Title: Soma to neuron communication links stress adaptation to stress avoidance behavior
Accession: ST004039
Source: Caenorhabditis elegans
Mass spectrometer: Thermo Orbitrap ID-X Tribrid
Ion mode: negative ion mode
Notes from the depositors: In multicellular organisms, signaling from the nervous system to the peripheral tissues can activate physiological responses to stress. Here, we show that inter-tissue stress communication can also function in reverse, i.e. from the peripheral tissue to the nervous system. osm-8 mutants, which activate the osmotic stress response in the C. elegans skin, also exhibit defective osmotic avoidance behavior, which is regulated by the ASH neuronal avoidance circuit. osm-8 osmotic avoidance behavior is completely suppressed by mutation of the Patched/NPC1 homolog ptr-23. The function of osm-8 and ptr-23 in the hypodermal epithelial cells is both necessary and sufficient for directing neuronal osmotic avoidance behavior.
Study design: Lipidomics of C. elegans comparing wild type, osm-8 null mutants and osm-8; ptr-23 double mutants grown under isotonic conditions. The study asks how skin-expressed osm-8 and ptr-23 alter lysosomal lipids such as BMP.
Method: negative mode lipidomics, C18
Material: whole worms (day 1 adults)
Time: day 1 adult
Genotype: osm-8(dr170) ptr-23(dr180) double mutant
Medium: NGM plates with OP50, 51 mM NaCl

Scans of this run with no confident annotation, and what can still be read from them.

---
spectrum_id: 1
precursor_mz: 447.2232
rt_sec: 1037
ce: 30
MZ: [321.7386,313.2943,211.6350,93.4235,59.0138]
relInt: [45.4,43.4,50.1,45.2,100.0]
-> Best ion formula, uncertain: C21H35O10-. Some main peaks are unassigned, so the spectrum may be mixed.

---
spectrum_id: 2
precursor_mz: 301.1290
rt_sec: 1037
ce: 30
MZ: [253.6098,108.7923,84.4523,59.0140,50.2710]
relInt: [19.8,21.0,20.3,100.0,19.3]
label: [null,null,null,"C2H3O2-",null]
-> Composition C14H21O7-; not identified further. This scan alone may not settle the call. The spectrum may be mixed.

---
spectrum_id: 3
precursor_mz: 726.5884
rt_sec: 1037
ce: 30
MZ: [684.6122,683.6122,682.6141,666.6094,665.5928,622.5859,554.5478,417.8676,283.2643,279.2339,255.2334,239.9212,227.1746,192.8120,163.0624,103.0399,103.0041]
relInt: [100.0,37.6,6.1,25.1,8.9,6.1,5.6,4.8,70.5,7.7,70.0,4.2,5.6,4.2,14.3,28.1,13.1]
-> Formula: undetermined. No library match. The spectrum may be mixed.

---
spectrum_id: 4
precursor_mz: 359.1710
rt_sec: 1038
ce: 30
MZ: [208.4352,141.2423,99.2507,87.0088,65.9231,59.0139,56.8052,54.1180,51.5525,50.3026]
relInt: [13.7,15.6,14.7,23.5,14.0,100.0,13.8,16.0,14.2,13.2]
label: [null,null,null,"C3H3O3-",null,"C2H3O2-",null,null,null,null]
-> Composition C17H27O8-; not identified further.

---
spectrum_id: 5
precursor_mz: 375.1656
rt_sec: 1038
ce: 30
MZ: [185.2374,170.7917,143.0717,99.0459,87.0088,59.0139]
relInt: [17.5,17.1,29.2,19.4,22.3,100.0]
label: [null,null,"C7H11O3-","C5H7O2-","C3H3O3-","C2H3O2-"]
-> Best ion formula, uncertain: C17H27O9-. The spectrum may be mixed.

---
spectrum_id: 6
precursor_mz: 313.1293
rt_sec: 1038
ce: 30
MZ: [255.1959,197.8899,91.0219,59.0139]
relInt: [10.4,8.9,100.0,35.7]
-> Best ion formula, uncertain: C15H21O7-. Another ion of the same compound would help confirm this. Some main peaks are unassigned, so the spectrum may be mixed. The spectrum may be mixed.

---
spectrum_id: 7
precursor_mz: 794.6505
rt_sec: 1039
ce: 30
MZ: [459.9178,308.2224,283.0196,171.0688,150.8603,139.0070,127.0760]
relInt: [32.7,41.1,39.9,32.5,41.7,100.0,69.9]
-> Best ion formula, uncertain: C47H88NO8-. Another ion of the same compound would help confirm this. Some main peaks are unassigned, so the spectrum may be mixed.

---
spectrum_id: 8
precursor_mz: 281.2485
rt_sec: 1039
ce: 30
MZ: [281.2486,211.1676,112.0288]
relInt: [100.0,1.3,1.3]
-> Best ion formula, uncertain: C18H33O2-. This scan alone may not settle the call.

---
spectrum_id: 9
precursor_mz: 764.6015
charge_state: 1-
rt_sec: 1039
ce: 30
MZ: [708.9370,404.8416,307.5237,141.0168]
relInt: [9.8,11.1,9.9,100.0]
label: [null,null,null,"C4H6NaO4-"]
-> Best ion formula, uncertain: C43H83NNaO8-. Another ion of the same compound would help confirm this.

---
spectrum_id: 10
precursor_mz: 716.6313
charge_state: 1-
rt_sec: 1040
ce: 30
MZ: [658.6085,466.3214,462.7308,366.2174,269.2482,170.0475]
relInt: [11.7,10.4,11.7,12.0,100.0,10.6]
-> Tentatively the lipid Cer 40:0;O4 (C40H81NO5, [M+CH3COO]-). The selected precursor is its M+2 isotope peak.

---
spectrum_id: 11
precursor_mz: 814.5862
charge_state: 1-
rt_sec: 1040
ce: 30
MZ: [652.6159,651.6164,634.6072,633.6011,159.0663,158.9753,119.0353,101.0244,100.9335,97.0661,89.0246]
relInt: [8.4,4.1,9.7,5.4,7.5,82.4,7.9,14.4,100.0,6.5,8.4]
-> Formula: undetermined. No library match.

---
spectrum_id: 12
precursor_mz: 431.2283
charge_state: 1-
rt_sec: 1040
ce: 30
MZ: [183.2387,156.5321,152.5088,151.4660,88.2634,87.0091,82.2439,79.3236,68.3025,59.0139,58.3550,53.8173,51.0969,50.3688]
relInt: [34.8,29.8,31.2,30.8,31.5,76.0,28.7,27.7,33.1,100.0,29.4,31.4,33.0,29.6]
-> Best ion formula, uncertain: C21H35O9-. Some main peaks are unassigned, so the spectrum may be mixed.

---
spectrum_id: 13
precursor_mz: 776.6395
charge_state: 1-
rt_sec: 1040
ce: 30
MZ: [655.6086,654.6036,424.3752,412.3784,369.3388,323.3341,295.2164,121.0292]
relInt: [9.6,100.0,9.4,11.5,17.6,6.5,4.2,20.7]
label: [null,"C40H80NO5-",null,"C25H50NO3-",null,null,null,"C7H5O2-"]
-> Best ion formula, uncertain: C47H86NO7-.

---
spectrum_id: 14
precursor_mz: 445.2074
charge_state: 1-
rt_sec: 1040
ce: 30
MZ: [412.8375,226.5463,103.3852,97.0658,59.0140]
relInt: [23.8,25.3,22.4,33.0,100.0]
label: [null,null,null,"C6H9O-","C2H3O2-"]
-> Best ion formula, uncertain: C21H33O10-. The spectrum may be mixed.

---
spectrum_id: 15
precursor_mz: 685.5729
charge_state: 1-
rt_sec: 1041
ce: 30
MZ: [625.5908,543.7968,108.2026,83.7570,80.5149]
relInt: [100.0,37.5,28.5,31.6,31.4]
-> Likely inorganic or metal-containing ion. This scan alone may not settle the call.
